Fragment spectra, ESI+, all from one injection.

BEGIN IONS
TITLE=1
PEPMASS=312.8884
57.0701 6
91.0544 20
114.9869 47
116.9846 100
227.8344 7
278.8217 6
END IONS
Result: Likely inorganic or metal-containing ion. Eluted at 0.9 min.

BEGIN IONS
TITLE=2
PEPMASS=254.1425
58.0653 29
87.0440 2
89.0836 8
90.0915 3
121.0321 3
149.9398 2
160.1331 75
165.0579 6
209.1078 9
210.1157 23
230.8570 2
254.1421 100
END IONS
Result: Tentative formulas, best first: C10H24NO4S+, score 0.70. If C10H24NO4S+: peaks explained: 210.1157 C8H20NO3S+, 165.0579 C6H13O3S+, 160.1331 C8H18NO2+, 58.0653 C3H8N+. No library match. Eluted at 0.9 min.

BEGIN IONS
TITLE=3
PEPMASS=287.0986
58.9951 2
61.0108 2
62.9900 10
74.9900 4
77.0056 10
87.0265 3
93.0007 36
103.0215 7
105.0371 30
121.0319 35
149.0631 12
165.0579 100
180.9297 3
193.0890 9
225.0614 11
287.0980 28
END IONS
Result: Tentative formulas, best first: C10H23O5S2+, score 0.69. If right, neutral C10H22O5S2, [M+H]+. If C10H23O5S2+: main product ions: 225.0614 C8H17O3S2+, 193.0890 C8H17O3S+, 165.0579 C6H13O3S+, 149.0631 C6H13O2S+, 121.0319 C4H9O2S+, 105.0371 C4H9OS+, 103.0215 C4H7OS+, 93.0007 C2H5O2S+, 77.0056 C2H5OS+, 62.9900 CH3OS+. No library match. Eluted at 1.0 min.

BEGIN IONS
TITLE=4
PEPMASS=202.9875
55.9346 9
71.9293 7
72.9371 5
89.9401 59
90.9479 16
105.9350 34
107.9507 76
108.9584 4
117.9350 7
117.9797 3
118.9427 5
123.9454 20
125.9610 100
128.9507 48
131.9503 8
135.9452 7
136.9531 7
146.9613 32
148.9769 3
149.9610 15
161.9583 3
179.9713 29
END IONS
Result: Likely inorganic or metal-containing ion. Eluted at 1.0 min.

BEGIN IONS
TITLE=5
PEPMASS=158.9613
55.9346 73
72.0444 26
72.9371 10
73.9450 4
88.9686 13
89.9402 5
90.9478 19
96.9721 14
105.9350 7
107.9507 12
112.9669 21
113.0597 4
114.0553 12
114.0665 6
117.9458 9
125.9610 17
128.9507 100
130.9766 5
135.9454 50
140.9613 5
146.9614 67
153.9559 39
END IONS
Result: Likely inorganic or metal-containing ion. Eluted at 1.0 min.

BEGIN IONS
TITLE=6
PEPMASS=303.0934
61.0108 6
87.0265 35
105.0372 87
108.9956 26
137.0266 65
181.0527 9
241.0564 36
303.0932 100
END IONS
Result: Tentative formulas, best first: C12H20N2O3PS+, score 0.42. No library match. Eluted at 1.0 min.

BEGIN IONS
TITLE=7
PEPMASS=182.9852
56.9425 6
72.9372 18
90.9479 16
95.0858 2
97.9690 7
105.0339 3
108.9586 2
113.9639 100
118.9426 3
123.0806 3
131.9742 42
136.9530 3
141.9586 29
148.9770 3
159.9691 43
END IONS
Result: Likely inorganic or metal-containing ion. Eluted at 1.1 min.

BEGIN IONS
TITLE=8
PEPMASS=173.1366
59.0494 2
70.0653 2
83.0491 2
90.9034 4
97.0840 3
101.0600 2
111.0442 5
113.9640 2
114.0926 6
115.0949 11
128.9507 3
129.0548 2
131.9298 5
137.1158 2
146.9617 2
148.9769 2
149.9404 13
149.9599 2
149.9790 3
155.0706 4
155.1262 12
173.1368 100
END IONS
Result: Ion formula C9H18NO2+; adduct and structure open. The selected precursor is its M+1 isotope peak. Eluted at 1.1 min.

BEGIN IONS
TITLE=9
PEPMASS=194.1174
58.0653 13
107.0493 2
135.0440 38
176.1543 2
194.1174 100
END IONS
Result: [M]+ of C11H16NO2; a weak lead is (4-carboxyphenyl)methyl-trimethylazanium, C[N+](C)(C)Cc1ccc(C(=O)O)cc1 or something close to it. Eluted at 1.1 min.
Candidates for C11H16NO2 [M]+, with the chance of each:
- (4-carboxyphenyl)methyl-trimethylazanium, C[N+](C)(C)Cc1ccc(C(=O)O)cc1: 0.35
- (3-carboxyphenyl)methyl-trimethylazanium, C[N+](C)(C)Cc1cccc(C(=O)O)c1: 0.06
- not listed: 0.59
Annotated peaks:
- 58.0653 C3H8N+
- 107.0493 C7H7O+ (loss of C4H9NO)
- 135.0440 C8H7O2+ (loss of C3H9N)
- 194.1174 C11H16NO2+ (precursor)

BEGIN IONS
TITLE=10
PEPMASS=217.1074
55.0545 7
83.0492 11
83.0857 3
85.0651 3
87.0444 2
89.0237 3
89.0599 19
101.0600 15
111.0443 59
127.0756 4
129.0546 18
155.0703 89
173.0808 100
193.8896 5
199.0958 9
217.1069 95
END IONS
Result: [M+H]+ of C10H16O5; a weak lead is Lactone G (AA-DEG), O=C1CCCCC(=O)OCCOCCO1 or something close to it. Eluted at 1.2 min.
Candidates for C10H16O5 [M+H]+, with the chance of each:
- Lactone G (AA-DEG), O=C1CCCCC(=O)OCCOCCO1: 0.31
- not listed: 0.69
Annotated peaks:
- 55.0545 C4H7+
- 83.0492 C5H7O+
- 89.0599 C4H9O2+
- 101.0600 C5H9O2+
- 111.0443 C6H7O2+
- 129.0546 C6H9O3+ (loss of C4H8O2)
- 155.0703 C8H11O3+ (loss of C2H6O2)
- 173.0808 C8H13O4+ (loss of C2H4O)
- 199.0958 C10H15O4+ (loss of H2O)
- 217.1069 C10H17O5+ (precursor)

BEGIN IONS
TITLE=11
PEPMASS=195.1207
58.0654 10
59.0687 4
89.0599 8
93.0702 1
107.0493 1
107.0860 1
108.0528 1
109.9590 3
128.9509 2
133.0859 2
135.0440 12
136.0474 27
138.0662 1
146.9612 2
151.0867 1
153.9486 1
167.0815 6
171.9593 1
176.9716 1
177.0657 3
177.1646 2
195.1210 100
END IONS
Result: Ion formula C11H16NO2+; adduct and structure open. The selected precursor is its M+1 isotope peak. Eluted at 1.2 min.

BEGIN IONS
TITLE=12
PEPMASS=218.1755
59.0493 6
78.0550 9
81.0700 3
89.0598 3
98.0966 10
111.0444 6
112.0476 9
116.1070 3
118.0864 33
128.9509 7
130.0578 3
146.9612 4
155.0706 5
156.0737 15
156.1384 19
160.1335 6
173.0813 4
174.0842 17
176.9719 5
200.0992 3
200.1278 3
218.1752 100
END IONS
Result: Likely formula C11H23NO3 ([M+H]+, ion C11H24NO3+). Eluted at 1.2 min.
Annotated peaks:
- 59.0493 C3H7O+
- 78.0550 C2H8NO2+
- 81.0700 C6H9+
- 98.0966 C6H12N+
- 111.0444 C6H7O2+
- 116.1070 C6H14NO+
- 118.0864 C5H12NO2+
- 156.1384 C9H18NO+ (loss of C2H6O2)
- 160.1335 C8H18NO2+ (loss of C3H6O)
- 218.1752 C11H24NO3+ (precursor)

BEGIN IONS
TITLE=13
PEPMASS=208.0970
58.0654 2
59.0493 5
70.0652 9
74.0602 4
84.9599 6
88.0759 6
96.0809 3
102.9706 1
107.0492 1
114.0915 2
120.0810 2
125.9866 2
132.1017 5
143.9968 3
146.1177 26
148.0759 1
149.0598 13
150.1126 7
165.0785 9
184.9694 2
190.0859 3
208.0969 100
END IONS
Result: Likely formula C11H13NO3 ([M+H]+, ion C11H14NO3+). Eluted at 1.2 min.

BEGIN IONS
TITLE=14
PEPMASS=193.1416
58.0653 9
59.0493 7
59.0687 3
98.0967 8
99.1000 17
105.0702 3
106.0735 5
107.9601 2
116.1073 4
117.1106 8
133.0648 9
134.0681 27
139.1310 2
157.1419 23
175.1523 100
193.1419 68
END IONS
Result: Ion formula C12H18NO+; adduct and structure open. The selected precursor is its M+1 isotope peak. Eluted at 1.2 min.

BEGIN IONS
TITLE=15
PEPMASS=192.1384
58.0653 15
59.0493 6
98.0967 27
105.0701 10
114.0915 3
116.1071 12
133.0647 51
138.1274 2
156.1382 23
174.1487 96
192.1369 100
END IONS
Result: Ion formula C12H18NO+; adduct and structure open. A better scan would help confirm this. Eluted at 1.3 min.

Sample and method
Study organism: Cyanobacteria
Acquired on: Q Exactive
Preparation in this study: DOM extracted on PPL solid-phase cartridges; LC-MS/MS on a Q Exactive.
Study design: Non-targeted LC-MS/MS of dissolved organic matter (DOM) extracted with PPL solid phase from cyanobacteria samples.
Material: dissolved organic matter PPL extract
Extract: PPL solid phase extraction
Data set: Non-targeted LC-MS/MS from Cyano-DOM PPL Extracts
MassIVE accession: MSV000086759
